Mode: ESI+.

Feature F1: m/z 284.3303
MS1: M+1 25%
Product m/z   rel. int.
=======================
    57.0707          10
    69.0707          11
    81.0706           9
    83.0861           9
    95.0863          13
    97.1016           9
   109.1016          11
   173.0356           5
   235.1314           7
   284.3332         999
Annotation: The ion is C19H42N+. RT 15.8 min. CE 30.

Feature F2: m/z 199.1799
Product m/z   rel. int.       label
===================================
    69.0706         288     C5H9+
    73.0407         421  C2H5N2O+
    74.0970         999   C4H12N+
    81.0707         111     C6H9+
    83.0861         219    C6H11+
   100.0758         373 C5H10NO+ (C6H13N lost)
   106.9639         354
   134.9594         156
   152.9698         254
   199.1806         868 C11H23N2O+ (precursor)
Annotation: Likely formula C11H22N2O ([M+H]+, ion C11H23N2O+). (p = 0.89). RT 15.9 min. CE 30.
Candidates for C11H22N2O [M+H]+, with the chance of each: 3-cyclohexyl-1,1-diethylurea, CCN(CC)C(=O)NC1CCCCC1 (0.10); other (0.90)

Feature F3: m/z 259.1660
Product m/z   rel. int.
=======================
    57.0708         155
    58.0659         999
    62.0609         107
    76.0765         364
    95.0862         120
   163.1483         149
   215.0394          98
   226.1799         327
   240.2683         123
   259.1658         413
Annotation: Fragments with one fitting formula: 163.1483 C12H19+, 95.0862 C7H11+, 76.0765 C3H10NO+. No formula scored well. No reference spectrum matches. RT 15.9 min. CE 30.

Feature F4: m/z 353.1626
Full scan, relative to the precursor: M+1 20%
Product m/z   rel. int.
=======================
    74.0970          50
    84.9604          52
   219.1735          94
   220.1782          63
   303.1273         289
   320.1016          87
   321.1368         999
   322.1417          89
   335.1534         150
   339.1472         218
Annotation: Losses from the precursor: H2O to 335.1534. Candidate ion formulas, none certain: C17H26N2O4P+ 0.67; C15H29O7S+ 0.09. If right, neutral C17H25N2O4P, [M+H]+. If C17H26N2O4P+: fragment formulas: 339.1472 C16H24N2O4P+, 335.1534 C17H24N2O3P+, 321.1368 C16H22N2O3P+, 74.0970 C4H12N+. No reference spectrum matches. RT 15.9 min. CE 30.

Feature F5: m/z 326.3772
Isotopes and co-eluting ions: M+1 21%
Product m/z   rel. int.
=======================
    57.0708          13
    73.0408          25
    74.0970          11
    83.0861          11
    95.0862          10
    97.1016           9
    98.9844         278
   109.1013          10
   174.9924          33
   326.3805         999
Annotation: Tentative composition C22H48N+. This spectrum alone may not be enough to confirm it. RT 15.9 min. CE 30.

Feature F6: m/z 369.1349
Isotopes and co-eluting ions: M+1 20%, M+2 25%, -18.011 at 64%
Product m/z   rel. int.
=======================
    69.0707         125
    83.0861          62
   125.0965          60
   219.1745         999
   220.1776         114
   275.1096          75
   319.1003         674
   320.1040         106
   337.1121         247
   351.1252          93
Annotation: Fragments with one fitting formula: 125.0965 C8H13O+, 83.0861 C6H11+. Candidate ion formulas, none certain: C18H25O6S+ 0.08. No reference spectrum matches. RT 15.9 min. CE 30.

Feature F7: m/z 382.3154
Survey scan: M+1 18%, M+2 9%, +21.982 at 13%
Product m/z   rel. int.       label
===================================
    57.0709         171     C4H9+
    69.0706          82     C5H9+
    71.0862         287    C5H11+
    85.1015         175    C6H13+
    89.0603         999   C4H9O2+
   133.0863         492  C6H13O3+
   177.1130          67  C8H17O4+
   219.1746         128
   239.1490          90 C10H23O6+
   319.0998         229
Annotation: [M+NH4]+ of C19H40O6; a weak lead is 3,6,9,12,15-Pentaoxatetracosan-1-ol, CCCCCCCCCOCCOCCOCCOCCOCCO or something close to it. Likely class: Organooxygen compounds. (p = 0.50). RT 15.9 min. CE 30.
Candidates for C19H40O6 [M+NH4]+, with the chance of each: 3,6,9,12,15-Pentaoxatetracosan-1-ol, CCCCCCCCCOCCOCCOCCOCCOCCO (0.09); CCC(C)CCCCCOCCOCCOCCOCCOCCO (0.05); CC(C)CCCCCCOCCOCCOCCOCCOCCO (0.03); other (0.83)

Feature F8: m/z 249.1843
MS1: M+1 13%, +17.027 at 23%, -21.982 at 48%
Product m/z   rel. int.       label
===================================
   109.1012         184    C8H13+
   135.0803         353   C9H11O+
   149.0955         193
   161.0961         233 C11H13O+ (C5H12O lost)
   175.1115         280 C12H15O+ (C4H10O lost)
   179.1066         200 C11H15O2+ (C5H10 lost)
   193.1235         397 C12H17O2+ (C4H8 lost)
   219.1746         453 C15H23O+ (CH2O lost)
   220.1783         215
   249.1844         999 C16H25O2+ (precursor)
Annotation: Likely formula C16H24O2 ([M+H]+, ion C16H25O2+). (p = 0.86). RT 15.9 min. CE 30.

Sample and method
Organism: Homo sapiens
Instrument: Agilent 6545 QTOF
Run details: genotype: control (empty vector); strain: MDA-MB-231; material: breast cancer cells; extract: 80% methanol; chromatography: Reversed phase; Agilent InfityLab Poroshell 120 SB-C18 (100 x 2.1mm, 2.7um)
Title: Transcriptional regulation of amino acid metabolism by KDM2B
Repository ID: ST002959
